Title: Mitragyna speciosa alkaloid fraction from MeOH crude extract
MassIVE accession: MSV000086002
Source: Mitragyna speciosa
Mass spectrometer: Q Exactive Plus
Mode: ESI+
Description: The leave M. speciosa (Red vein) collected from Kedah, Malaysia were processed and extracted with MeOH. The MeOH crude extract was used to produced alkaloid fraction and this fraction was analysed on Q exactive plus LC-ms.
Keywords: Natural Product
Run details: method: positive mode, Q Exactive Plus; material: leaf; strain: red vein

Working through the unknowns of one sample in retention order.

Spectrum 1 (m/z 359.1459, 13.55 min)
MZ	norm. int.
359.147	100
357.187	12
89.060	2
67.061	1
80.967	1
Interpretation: Tentative composition C15H28KO7+. This ion alone may not settle the call.

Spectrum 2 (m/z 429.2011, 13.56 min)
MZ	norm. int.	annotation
238.144	100	C13H20NO3+
398.220	29
397.212	28
213.073	22
214.110	20	C13H14N2O+•
413.207	17
129.055	17	C6H9O3+
115.039	12	C5H7O3+
188.071	12	C11H10NO2+
383.197	11	C22H27N2O4+ loss of CH2O2
217.107	9	C10H17O5+
236.128	9	C13H18NO3+
239.089	8
75.045	7
399.191	7	C22H27N2O5+ loss of CH2O
206.117	7	C12H16NO2+
395.197	6
414.215	6
224.129	6	C12H18NO3+
155.071	6	C8H11O3+
176.070	5	C10H10NO2+
243.112	5	C14H15N2O2+
Interpretation: Likely formula C23H28N2O6 ([M+H]+, ion C23H29N2O6+). Confidence 0.86.

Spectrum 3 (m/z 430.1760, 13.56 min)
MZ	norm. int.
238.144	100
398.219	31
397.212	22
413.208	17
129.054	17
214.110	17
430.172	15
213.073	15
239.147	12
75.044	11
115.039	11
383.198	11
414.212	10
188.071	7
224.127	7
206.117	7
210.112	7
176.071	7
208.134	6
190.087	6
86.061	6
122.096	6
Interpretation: Fragments with one fitting formula: 122.096 C8H12N+, 115.039 C5H7O3+, 86.061 C4H8NO+, 75.044 C3H7O2+.

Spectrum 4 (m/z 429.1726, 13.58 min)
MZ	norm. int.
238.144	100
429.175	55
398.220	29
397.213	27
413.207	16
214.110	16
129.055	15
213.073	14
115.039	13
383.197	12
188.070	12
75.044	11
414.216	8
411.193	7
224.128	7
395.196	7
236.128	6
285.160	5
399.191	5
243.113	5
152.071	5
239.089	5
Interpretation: Composition C18H30NaO10+; not identified further. This ion alone may not settle the call. Some main peaks are unassigned, so the spectrum may be mixed.

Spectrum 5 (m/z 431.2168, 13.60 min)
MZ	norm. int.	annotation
431.218	100	C23H31N2O6+ precursor
238.144	58	C13H20NO3+
398.219	19
397.212	14
129.055	9	C6H9O3+
239.148	9
413.207	8	C23H29N2O5+ loss of H2O
214.110	8	C13H14N2O+•
414.214	7	C23H30N2O5+•
115.039	6	C5H7O3+
188.071	6	C11H10NO2+
383.195	6	C22H27N2O4+ loss of CH4O2
75.044	6	C3H7O2+
152.071	4	C8H10NO2+
224.128	4	C12H18NO3+
208.133	4	C12H18NO2+
399.191	3	C22H27N2O5+ loss of CH4O
176.071	3	C10H10NO2+
210.113	3	C11H16NO3+
178.086	3	C10H12NO2+
243.113	3	C14H15N2O2+
285.160	3	C17H21N2O2+
Interpretation: Tentatively CCC1CN2CCC3(OO)C(=Nc4cccc(OC)c43)C2CC1C(=COC)C(=O)OC or a related isomer (C23H30N2O6, [M+H]+). Likely class: Corynanthean-type alkaloids. Confidence 0.51.
Chance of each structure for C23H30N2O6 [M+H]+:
- CCC1CN2CCC3(OO)C(=Nc4cccc(OC)c43)C2CC1C(=COC)C(=O)OC, p=0.17
- not listed, p=0.83

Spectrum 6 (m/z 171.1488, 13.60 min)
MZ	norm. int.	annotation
171.149	100	C9H19N2O+ precursor
89.071	70	C3H9N2O+ loss of C6H10
72.045	46	C3H6NO+ loss of C6H13N
83.086	13	C6H11+ loss of C3H8N2O
148.977	4
55.055	3	C4H7+
88.953	3
90.074	3
111.055	2
111.044	2
155.070	2
88.076	2
Interpretation: Likely formula C9H18N2O ([M+H]+, ion C9H19N2O+). Confidence 0.89.
Chance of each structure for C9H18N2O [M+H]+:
- 3-Cyclohexyl-1,1-dimethylurea, CN(C)C(=O)NC1CCCCC1, p=0.14
- not listed, p=0.86

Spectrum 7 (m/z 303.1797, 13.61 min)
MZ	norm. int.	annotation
303.180	100	C15H27O6+ precursor
111.044	53	C6H7O2+
173.081	52	C8H13O4+
69.070	41	C5H9+
155.070	29	C8H11O3+
129.054	26	C6H9O3+
83.049	24	C5H7O+
217.107	23	C10H17O5+ loss of C5H10O
101.060	17	C5H9O2+
89.060	8	C4H9O2+
55.055	7	C4H7+
102.091	7
174.084	6
301.139	4
147.065	4	C6H11O4+
179.107	4
263.013	4
197.118	3	C11H17O3+
169.123	3	C10H17O2+
123.117	3	C9H15+
112.047	3
151.112	3	C10H15O+
Interpretation: Tentative composition C15H27O6+. This ion alone may not settle the call. Confidence 0.85.

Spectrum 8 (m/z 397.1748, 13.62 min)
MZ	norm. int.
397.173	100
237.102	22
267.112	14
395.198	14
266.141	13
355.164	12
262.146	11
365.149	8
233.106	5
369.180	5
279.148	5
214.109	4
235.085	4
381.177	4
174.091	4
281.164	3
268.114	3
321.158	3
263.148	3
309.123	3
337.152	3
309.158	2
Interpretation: Precursor loses CO to 369.180, CH4O to 365.149, C2H2O to 355.164.

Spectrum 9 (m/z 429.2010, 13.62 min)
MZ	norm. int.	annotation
238.144	100	C13H20NO3+
398.220	28
397.212	27
413.207	24
214.110	18	C13H14N2O+•
129.055	18	C6H9O3+
429.202	15	C23H29N2O6+ precursor
188.071	12	C11H10NO2+
383.197	11	C22H27N2O4+ loss of CH2O2
115.039	11	C5H7O3+
75.044	11	C3H7O2+
174.091	10	C11H12NO+
414.215	7
186.091	7	C12H12NO+
399.191	6	C22H27N2O5+ loss of CH2O
297.159	6	C18H21N2O2+
395.195	6
243.113	6	C14H15N2O2+
208.133	6	C12H18NO2+
411.191	6	C23H27N2O5+ loss of H2O
152.071	5	C8H10NO2+
236.128	5	C13H18NO3+
Interpretation: Likely formula C23H28N2O6 ([M+H]+, ion C23H29N2O6+). Confidence 0.87.

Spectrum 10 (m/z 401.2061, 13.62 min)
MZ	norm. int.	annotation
401.208	100	C22H29N2O5+ precursor
190.086	16	C11H12NO2+
174.092	13	C11H12NO+
144.081	8	C10H10N+
238.144	8	C13H20NO3+
176.071	7	C10H10NO2+
110.097	6	C7H12N+
237.103	6	C15H13N2O+
371.161	6	C20H23N2O5+ loss of C2H6
399.193	6
238.105	5
89.060	5
255.114	4	C15H15N2O2+
383.197	4	C22H27N2O4+ loss of H2O
365.188	4	C22H25N2O3+ loss of 2 H2O
356.168	4
75.044	3	C3H7O2+
56.050	3	C3H6N+
267.146	3	C14H21NO4+•
191.090	3
355.166	3	C20H23N2O4+ loss of C2H6O
339.171	3	C20H23N2O3+ loss of C2H6O2
Interpretation: Tentative composition C22H29N2O5+. Confidence 0.81.

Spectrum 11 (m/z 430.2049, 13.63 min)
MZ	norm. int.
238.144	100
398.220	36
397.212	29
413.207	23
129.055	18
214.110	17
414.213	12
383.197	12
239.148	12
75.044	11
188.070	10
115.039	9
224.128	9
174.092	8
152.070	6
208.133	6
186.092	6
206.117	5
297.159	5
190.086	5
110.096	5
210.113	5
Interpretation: Likely formula C23H28N2O6 ([M+H]+, ion C23H29N2O6+). The selected precursor is its M+1 isotope peak. Confidence 0.74.

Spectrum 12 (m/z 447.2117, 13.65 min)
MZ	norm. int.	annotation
431.217	100
238.144	62	C13H20NO3+
447.217	35	C23H31N2O7+ precursor
239.151	24	C13H21NO3+•
232.097	22	C13H14NO3+
226.144	22	C12H20NO3+
403.223	22	C22H31N2O5+ loss of CO2
178.086	19	C10H12NO2+
208.133	17	C12H18NO2+
224.128	17	C12H18NO3+
110.096	17	C7H12N+
413.206	17
176.071	16	C10H10NO2+
414.216	13
271.142	12	C13H21NO5+•
115.039	11	C5H7O3+
240.159	11	C13H22NO3+
210.113	10	C11H16NO3+
129.055	8	C6H9O3+
174.091	8	C11H12NO+
75.044	8	C3H7O2+
261.124	8	C14H17N2O3+
Interpretation: Likely formula C23H30N2O7 ([M+H]+, ion C23H31N2O7+). Confidence 0.85.

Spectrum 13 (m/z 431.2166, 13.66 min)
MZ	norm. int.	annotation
431.218	100	C23H31N2O6+ precursor
238.144	70	C13H20NO3+
398.220	24
397.212	17
239.148	15
129.055	12	C6H9O3+
413.206	12	C23H29N2O5+ loss of H2O
214.110	11	C13H14N2O+•
414.212	9
383.196	9	C22H27N2O4+ loss of CH4O2
115.039	8	C5H7O3+
75.044	8	C3H7O2+
399.223	5
152.070	5	C8H10NO2+
174.091	5	C11H12NO+
188.071	4	C11H10NO2+
243.113	4	C14H15N2O2+
208.133	4	C12H18NO2+
178.087	3	C10H12NO2+
210.113	3	C11H16NO3+
224.128	3	C12H18NO3+
108.081	3	C7H10N+
Interpretation: Tentatively CCC1CN2CCC3(OO)C(=Nc4cccc(OC)c43)C2CC1C(=COC)C(=O)OC or a related isomer (C23H30N2O6, [M+H]+). Confidence 0.51.

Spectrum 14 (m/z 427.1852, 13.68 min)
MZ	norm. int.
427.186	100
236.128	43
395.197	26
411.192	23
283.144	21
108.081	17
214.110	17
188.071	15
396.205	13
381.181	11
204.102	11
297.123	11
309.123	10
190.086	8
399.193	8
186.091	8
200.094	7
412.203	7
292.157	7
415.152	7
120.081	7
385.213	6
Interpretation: Precursor loses CH2O2 to 381.181. Candidate ion formulas, none certain: C23H27N2O6+ (88% of fragment height). If right, neutral C23H26N2O6, [M+H]+. Assuming C23H27N2O6+: peaks explained: 399.193 C22H27N2O5+, 381.181 C22H25N2O4+, 309.123 C18H17N2O3+, 297.123 C17H17N2O3+, 283.144 C17H19N2O2+, 236.128 C13H18NO3+, 204.102 C12H14NO2+, 190.086 C11H12NO2+, 188.071 C11H10NO2+, 186.091 C12H12NO+, 120.081 C8H10N+, 108.081 C7H10N+.

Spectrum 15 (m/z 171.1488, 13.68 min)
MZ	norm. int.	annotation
171.149	100	C9H19N2O+ precursor
89.071	72	C3H9N2O+ loss of C6H10
72.045	49	C3H6NO+ loss of C6H13N
83.086	13	C6H11+ loss of C3H8N2O
55.055	4	C4H7+
148.977	4
88.953	4
90.074	2
153.066	2
73.048	2
88.076	2
Interpretation: Likely formula C9H18N2O ([M+H]+, ion C9H19N2O+). Confidence 0.89.
Chance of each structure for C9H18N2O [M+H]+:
- 3-Cyclohexyl-1,1-dimethylurea, CN(C)C(=O)NC1CCCCC1, p=0.14
- not listed, p=0.86

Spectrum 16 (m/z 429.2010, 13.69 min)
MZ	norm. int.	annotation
238.144	100	C13H20NO3+
398.220	30
397.212	28
214.110	18	C13H14N2O+•
413.207	16
129.055	15	C6H9O3+
115.039	12	C5H7O3+
429.205	12	C23H29N2O6+ precursor
383.196	11	C22H27N2O4+ loss of CH2O2
75.044	10	C3H7O2+
414.215	8
208.133	6	C12H18NO2+
224.128	6	C12H18NO3+
152.070	6	C8H10NO2+
206.117	5	C12H16NO2+
269.165	5	C17H21N2O+
236.128	5	C13H18NO3+
399.191	5	C22H27N2O5+ loss of CH2O
395.197	5
385.172	5
108.081	5	C7H10N+
243.113	4	C14H15N2O2+
Interpretation: Likely formula C23H28N2O6 ([M+H]+, ion C23H29N2O6+). Confidence 0.87.

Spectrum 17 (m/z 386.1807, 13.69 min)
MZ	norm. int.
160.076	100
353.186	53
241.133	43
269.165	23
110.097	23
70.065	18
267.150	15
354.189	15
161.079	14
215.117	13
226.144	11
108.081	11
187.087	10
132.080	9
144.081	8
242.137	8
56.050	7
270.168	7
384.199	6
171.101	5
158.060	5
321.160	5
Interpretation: Fragments with one fitting formula: 144.081 C10H10N+, 132.080 C9H10N+, 110.097 C7H12N+, 108.081 C7H10N+, 70.065 C4H8N+, 56.050 C3H6N+. Possible markers: 70.065 (proline immonium).

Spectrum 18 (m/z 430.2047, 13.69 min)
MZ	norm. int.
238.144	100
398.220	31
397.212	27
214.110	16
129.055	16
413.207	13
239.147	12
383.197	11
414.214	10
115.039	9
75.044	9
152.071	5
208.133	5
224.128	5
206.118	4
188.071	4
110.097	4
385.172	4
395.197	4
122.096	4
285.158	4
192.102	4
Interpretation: Likely formula C23H28N2O6 ([M+H]+, ion C23H29N2O6+). The selected precursor is its M+1 isotope peak. Confidence 0.76.

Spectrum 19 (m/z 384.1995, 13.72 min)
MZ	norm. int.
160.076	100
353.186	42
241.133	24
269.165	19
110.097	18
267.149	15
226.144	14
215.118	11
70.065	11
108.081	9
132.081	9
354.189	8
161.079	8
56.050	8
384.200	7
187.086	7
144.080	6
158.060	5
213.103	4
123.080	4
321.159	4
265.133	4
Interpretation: Likely formula C22H26N2O4 ([M+H]+, ion C22H27N2O4+). The selected precursor is its M+1 isotope peak. Confidence 0.89.

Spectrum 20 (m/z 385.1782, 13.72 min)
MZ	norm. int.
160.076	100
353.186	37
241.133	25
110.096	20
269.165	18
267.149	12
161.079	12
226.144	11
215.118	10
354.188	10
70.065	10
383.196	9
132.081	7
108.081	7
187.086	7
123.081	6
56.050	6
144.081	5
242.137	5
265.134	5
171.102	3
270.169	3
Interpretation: Fragments with one fitting formula: 144.081 C10H10N+, 132.081 C9H10N+, 110.096 C7H12N+, 108.081 C7H10N+, 70.065 C4H8N+, 56.050 C3H6N+.

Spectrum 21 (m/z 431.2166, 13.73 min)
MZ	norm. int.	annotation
431.218	100	C23H31N2O6+ precursor
238.144	84	C13H20NO3+
398.219	30
397.211	25
239.147	16
129.054	15	C6H9O3+
414.213	13	C23H30N2O5+•
214.110	12	C13H14N2O+•
383.196	10	C22H27N2O4+ loss of CH4O2
115.039	10	C5H7O3+
75.044	10	C3H7O2+
413.208	9	C23H29N2O5+ loss of H2O
188.071	6	C11H10NO2+
208.133	6	C12H18NO2+
206.118	5	C12H16NO2+
224.128	5	C12H18NO3+
399.224	5
152.071	4	C8H10NO2+
192.102	4	C11H14NO2+
415.217	4
385.176	3	C21H25N2O5+ loss of C2H6O
210.113	3
Interpretation: Tentatively CCC1CN2CCC3(OO)C(=Nc4cccc(OC)c43)C2CC1C(=COC)C(=O)OC or a related isomer (C23H30N2O6, [M+H]+). Confidence 0.51.
Chance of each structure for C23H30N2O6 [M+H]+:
- CCC1CN2CCC3(OO)C(=Nc4cccc(OC)c43)C2CC1C(=COC)C(=O)OC, p=0.17
- not listed, p=0.83

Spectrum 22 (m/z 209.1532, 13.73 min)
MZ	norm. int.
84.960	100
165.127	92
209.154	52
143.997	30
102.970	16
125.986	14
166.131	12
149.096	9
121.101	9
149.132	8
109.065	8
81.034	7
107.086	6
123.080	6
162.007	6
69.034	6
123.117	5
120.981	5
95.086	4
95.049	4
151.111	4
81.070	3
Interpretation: Composition C13H21O2+; not identified further. Some main peaks are unassigned, so the spectrum may be mixed.
